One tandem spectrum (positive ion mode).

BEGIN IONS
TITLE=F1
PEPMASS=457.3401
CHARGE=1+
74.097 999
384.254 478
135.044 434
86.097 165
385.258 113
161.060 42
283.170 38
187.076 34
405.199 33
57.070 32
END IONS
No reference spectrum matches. No formula scored well. Low-mass fragments fit 86.097 C5H12N+, 74.097 C4H12N+. Possible markers: 86.097 (leucine or isoleucine immonium). It comes off at 14.8 min.

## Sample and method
Mass spectrometer: Q-Exactive plus
Material: NIH standard mixture
Run type: standard
Dose: concentration level 1
Method: MS1 resolution 35K, TOP4
Dataset: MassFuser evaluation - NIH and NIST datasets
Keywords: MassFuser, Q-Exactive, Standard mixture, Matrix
